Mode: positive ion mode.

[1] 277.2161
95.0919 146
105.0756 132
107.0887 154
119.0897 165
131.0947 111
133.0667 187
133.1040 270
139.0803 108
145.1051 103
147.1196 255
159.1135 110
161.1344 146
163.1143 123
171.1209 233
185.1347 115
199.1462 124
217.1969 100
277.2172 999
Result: Best ion formula, uncertain: C18H29O2+. Much of the strong signal is not assigned to this ion. It comes off at 4.8 min.

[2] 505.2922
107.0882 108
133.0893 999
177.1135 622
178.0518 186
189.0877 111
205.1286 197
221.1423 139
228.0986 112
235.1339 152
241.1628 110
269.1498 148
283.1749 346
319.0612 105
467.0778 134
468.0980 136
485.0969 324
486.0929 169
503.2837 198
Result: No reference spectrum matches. No formula scored well. It comes off at 3.7 min.

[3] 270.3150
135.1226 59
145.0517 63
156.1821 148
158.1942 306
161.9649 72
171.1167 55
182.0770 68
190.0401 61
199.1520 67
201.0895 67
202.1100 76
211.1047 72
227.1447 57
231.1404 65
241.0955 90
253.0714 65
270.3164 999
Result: Best ion formula, uncertain: C18H40N+. It comes off at 5.8 min.

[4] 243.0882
103.0589 76
107.0926 87
130.0688 77
145.0822 163
170.0730 172 C10H8N3+ (loss of C2H3NO2)
172.0886 999 C10H10N3+ (loss of C2HNO2)
173.0880 238
189.0493 95
190.0943 99
198.0421 119 C11H6N2O2+•
198.0679 555 C11H8N3O+ (loss of CH3NO)
198.1835 154
203.0599 61
216.0782 881 C11H10N3O2+ (loss of HCN)
217.0824 189
218.0949 62
227.0628 97
243.0900 589 C12H11N4O2+ precursor
Result: Likely lumichrome, Cc1cc2nc3[nH]c(=O)[nH]c(=O)c3nc2cc1C (C12H10N4O2, [M+H]+). Class: Pteridines and derivatives. (p = 0.84). It comes off at 3.3 min.
Ranked candidates for C12H10N4O2 [M+H]+: lumichrome, Cc1cc2nc3[nH]c(=O)[nH]c(=O)c3nc2cc1C, p=84% | other, p=16%

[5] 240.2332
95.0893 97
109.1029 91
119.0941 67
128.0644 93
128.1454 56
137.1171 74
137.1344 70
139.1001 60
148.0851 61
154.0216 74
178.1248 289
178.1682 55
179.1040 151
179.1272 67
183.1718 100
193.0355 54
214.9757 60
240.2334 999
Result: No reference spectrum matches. No formula scored well. Low-mass fragments fit 137.1344 C10H17+, 109.1029 C8H13+. It comes off at 5.0 min.

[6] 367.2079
105.0800 61
137.0992 56
170.1179 55
195.0950 91
207.1000 999 C10H16NaO3+ (loss of C8H16O3)
208.0990 87
221.1114 195
227.0871 50
242.1400 64
245.0725 51
247.0887 167
273.1127 55
292.2299 75
317.2056 102
333.1981 331
334.2076 53
349.1629 62
365.1601 79
Result: Likely formula C18H32O6 ([M+Na]+, ion C18H32NaO6+). This scan alone may not settle the call. (p = 0.87). It comes off at 5.2 min.

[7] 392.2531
123.0624 30
151.0600 51
189.1636 33
207.1143 654 C11H15N2O2+ (loss of C10H19NO2)
208.1162 117
209.1145 44
224.1396 674 C11H18N3O2+ (loss of C10H16O2)
225.1432 69
247.9389 41
290.1799 53
308.1964 999 C16H26N3O3+ (loss of C5H8O)
309.1921 96
310.2078 28
318.1783 45
353.1624 76
374.2399 309
375.2399 99
376.2458 39
Result: Likely formula C21H33N3O4 ([M+H]+, ion C21H34N3O4+). Class: Benzene and substituted derivatives. This scan alone may not settle the call. (p = 0.84). It comes off at 5.7 min.
Ranked candidates for C21H33N3O4 [M+H]+: CC(C)(C)C(=O)Nc1cc(NC(=O)C(C)(C)C)c(O)c(NC(=O)C(C)(C)C)c1 (in silico), p=4% | CC(C)CC(=O)Nc1cc(NC(=O)CC(C)C)c(O)c(NC(=O)CC(C)C)c1 (in silico), p=3% | CCCCC(=O)Nc1cc(NC(=O)CCCC)c(O)c(NC(=O)CCCC)c1 (in silico), p=3% | other, p=90%

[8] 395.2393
133.0667 34
173.1011 23
175.0922 33
209.1134 25
211.1449 23
219.1324 44
233.1520 28
235.1316 999 C12H20NaO3+ (loss of C8H16O3)
236.1362 159
238.0954 24
247.0807 27
249.1506 100
270.1631 47
289.1454 23
359.2165 25
361.2386 88
379.3237 41
393.2597 29
Result: Best ion formula, uncertain: C20H36NaO6+. (p = 0.59). It comes off at 6.2 min.

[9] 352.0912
177.0651 116
187.0500 82 C10H7N2O2+ (loss of C8H7NO3)
189.0688 92
205.0631 157 C10H9N2O3+ (loss of C8H5NO2)
215.0542 84
238.0764 99
251.0826 153 C15H11N2O2+ (loss of C3H3NO3)
255.0745 133
278.0935 161 C16H12N3O2+ (loss of C2H2O3)
279.0708 134
296.1031 192 C16H14N3O3+ (loss of C2O2)
306.0928 224
307.0736 87 C17H11N2O4+ (loss of CH3NO)
317.0870 74
324.0987 999 C17H14N3O4+ (loss of CO)
325.0946 152
334.0879 242
352.0941 111 C18H14N3O5+ precursor
Result: Likely formula C18H13N3O5 ([M+H]+, ion C18H14N3O5+). (p = 0.84). It comes off at 3.0 min.

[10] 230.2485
100.1177 38
107.0550 58
109.1018 25 C8H13+ (loss of C6H19NO)
119.0887 23
135.0865 29
141.0633 22
145.0662 30
148.0896 36
149.0915 31
156.1795 34
158.0802 23
163.0800 38
167.0339 24
198.2211 39
199.0668 29
212.2384 388 C14H30N+ (loss of H2O)
213.2456 94
230.2490 999 C14H32NO+ precursor
Result: Likely formula C14H31NO ([M+H]+, ion C14H32NO+). (p = 0.80). It comes off at 5.2 min.

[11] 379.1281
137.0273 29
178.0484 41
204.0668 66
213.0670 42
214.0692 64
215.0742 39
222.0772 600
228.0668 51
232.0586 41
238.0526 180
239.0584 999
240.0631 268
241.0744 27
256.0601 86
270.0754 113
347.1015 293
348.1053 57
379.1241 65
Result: Likely metal adduct ion. (p = 0.75). It comes off at 3.2 min.

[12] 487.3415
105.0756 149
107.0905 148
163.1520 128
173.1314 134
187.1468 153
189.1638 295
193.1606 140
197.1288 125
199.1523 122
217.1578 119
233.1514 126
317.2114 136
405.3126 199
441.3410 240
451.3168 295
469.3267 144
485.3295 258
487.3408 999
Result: Ion formula C30H47O5+; adduct and structure open. It comes off at 5.4 min.

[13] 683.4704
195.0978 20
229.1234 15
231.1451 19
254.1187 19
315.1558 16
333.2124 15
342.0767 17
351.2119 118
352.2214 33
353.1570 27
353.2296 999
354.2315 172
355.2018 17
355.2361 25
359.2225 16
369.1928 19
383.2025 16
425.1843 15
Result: Best ion formula, uncertain: C36H68NaO10+. (p = 0.52). It comes off at 4.4 min.

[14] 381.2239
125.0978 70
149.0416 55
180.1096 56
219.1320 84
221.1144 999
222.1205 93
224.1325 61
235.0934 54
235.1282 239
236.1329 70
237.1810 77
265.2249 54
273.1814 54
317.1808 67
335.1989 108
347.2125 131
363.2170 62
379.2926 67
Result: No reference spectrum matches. No formula scored well. Low-mass fragments fit 125.0978 C8H13O+. It comes off at 6.0 min.

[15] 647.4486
123.1232 10
261.2204 13
279.2305 64 C16H32NaO2+
282.2782 62
283.2804 15
297.2396 22
300.2891 49
301.2987 12
318.2988 219
319.3042 47
331.1927 22
332.1844 22
333.2019 86
334.2087 19
335.2185 999 C18H32NaO4+
336.2230 215
337.2271 34
Result: Best ion formula, uncertain: C36H64NaO8+. (p = 0.80). It comes off at 5.5 min.

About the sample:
Sample origin: Trachymyrmex septentrionalis
Mass spectrometer: impact
Extract: dichloromethane-methanol 2:1
Treatment: Trichoderma sp. JKS1884
Project: Trachymyrmex septentrionalis fungus garden colonized with Trichoderma sp JKS1879 JKS1921 and JKS1884
